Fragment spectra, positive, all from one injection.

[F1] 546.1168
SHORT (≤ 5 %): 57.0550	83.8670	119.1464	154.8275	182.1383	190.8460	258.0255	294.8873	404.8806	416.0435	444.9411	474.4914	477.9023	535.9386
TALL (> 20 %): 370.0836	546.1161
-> Tentative composition C22H23F3N3O8S+. A better scan would help confirm this. (p = 0.66). CE 20.
Peaks: 370.0836: C16H15F3N3O2S+ (loss of C6H8O6); 546.1161: C22H23F3N3O8S+ (precursor)
Candidates for C22H22F3N3O8S [M+H]+, with the chance of each: 28% Cc1c(OCC(F)(F)F)ccnc1CSc1nc2ccc(OC3OC(C(=O)O)C(O)C(O)C3O)cc2[nH]1; 72% something else

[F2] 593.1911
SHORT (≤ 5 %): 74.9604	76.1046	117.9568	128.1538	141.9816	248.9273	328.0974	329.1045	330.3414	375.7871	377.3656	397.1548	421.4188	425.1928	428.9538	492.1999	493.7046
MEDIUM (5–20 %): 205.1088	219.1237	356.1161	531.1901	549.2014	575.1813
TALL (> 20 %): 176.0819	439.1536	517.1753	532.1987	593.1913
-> Precursor loses H2O to 575.1813, CO2 to 549.2014. CE 20.

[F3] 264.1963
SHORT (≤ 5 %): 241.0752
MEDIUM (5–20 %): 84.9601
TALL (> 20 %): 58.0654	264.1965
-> C16H26NO2+; most likely C16H25NO2 as [M+H]+. No structure assigned. A better scan would help confirm this. (p = 0.70). CE 25.
Peaks: 58.0654: C3H8N+; 264.1965: C16H26NO2+ (precursor)
Candidates for C16H25NO2 [M+H]+, with the chance of each: 23% Tramadol, COc1cccc(C2(O)CCCCC2CN(C)C)c1; 7% Desvenlafaxine, CN(C)CC(c1ccc(O)cc1)C1(O)CCCCC1; 70% something else

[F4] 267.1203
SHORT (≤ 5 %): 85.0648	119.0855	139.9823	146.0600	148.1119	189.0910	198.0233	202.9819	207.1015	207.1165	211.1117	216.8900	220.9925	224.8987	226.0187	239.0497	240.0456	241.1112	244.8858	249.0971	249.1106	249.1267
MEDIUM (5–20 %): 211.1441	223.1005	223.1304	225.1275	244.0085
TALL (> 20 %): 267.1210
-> Tentative composition C12H20NaO5+. CE 25.

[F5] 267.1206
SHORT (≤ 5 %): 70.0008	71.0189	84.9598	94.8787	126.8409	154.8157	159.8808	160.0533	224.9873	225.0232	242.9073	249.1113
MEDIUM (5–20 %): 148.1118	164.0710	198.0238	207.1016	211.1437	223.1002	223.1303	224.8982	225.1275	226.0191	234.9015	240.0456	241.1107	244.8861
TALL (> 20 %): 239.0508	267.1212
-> Precursor loses H2O to 249.1113, CO2 to 223.1303. CE 25.

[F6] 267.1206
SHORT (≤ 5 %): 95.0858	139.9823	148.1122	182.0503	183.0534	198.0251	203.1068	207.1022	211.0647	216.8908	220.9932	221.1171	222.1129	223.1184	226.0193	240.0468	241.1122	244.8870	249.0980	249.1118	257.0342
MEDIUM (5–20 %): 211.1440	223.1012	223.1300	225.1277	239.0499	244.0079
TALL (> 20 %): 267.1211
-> Tentative composition C12H20NaO5+. CE 25.

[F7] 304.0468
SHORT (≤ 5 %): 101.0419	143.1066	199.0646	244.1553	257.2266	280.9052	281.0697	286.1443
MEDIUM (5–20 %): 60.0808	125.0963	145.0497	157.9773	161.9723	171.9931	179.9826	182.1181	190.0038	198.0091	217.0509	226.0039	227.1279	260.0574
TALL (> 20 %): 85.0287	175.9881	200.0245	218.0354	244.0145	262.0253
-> Precursor loses CO2 to 260.0574. Small ions: 145.0497 C6H9O4+, 125.0963 C8H13O+, 85.0287 C4H5O2+, 60.0808 C3H10N+. Commonly read as 85.0287 (the acylcarnitine marker), though other structures fit. CE 25.

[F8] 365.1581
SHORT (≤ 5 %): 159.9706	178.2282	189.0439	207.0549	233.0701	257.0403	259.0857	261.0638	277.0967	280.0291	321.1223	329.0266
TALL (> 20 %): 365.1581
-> Tentative composition C14H30KO8+. This ion alone may not settle the call. CE 25.

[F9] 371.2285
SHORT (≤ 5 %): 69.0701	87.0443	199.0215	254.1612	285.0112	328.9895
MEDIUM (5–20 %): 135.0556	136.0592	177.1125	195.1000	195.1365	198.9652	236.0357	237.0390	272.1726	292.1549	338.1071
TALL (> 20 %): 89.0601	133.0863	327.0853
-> [M+H]+ of C16H34O9; probably Octaethylene glycol, OCCOCCOCCOCCOCCOCCOCCOCCO or a near isomer. A better scan would help confirm this. (p = 0.77). CE 25.
Peaks: 89.0601: C4H9O2+; 133.0863: C6H13O3+; 177.1125: C8H17O4+ (loss of C8H18O5)
Candidates for C16H34O9 [M+H]+, with the chance of each: 35% Octaethylene glycol, OCCOCCOCCOCCOCCOCCOCCOCCO; 65% something else

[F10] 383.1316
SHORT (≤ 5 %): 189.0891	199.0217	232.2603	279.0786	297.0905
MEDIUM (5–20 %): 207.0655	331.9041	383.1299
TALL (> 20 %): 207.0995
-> The ion is C16H24NaO9+. A better scan would help confirm this. (p = 0.96). CE 25.
Peaks: 199.0217: C6H8NaO6+ (loss of C10H16O3); 207.0655: C11H11O4+ (loss of C5H13NaO5); 207.0995: C10H16NaO3+ (loss of C6H8O6); 383.1299: C16H24NaO9+ (precursor)

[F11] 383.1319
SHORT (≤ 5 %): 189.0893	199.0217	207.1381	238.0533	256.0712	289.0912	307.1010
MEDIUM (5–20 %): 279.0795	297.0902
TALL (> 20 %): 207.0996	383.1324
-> C16H24NaO9+; most likely C16H24O9 as [M+Na]+. No structure assigned. (p = 0.89). CE 25.
Peaks: 207.0996: C10H16NaO3+ (loss of C6H8O6); 307.1010: C10H20NaO9+ (loss of C6H4); 383.1324: C16H24NaO9+ (precursor)

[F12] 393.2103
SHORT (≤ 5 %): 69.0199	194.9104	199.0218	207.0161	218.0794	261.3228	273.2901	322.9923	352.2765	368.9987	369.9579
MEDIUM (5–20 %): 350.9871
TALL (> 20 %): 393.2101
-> Tentative composition C16H34NaO9+. This ion alone may not settle the call. CE 25.

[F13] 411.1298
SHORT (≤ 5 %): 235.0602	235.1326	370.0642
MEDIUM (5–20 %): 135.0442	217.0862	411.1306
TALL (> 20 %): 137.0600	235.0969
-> Tentative composition C19H23O10+. A better scan would help confirm this. (p = 0.88). CE 25.
Peaks: 135.0442: C8H7O2+; 137.0600: C8H9O2+; 217.0862: C13H13O3+ (loss of C6H10O7); 235.0969: C13H15O4+ (loss of C6H8O6); 235.1326: C14H19O3+ (loss of C5H4O7); 411.1306: C19H23O10+ (precursor)

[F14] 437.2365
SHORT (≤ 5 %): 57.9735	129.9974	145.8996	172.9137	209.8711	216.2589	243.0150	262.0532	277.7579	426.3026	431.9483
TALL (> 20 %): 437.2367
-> Tentative composition C18H38NaO10+. This ion alone may not settle the call. CE 25.

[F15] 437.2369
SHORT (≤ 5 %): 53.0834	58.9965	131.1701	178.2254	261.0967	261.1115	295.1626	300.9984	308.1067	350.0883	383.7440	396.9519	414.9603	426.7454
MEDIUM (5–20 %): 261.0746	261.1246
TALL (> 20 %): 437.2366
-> Tentative composition C18H38NaO10+. This ion alone may not settle the call. CE 25.

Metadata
Species named by the depositors: Homo sapiens
Study: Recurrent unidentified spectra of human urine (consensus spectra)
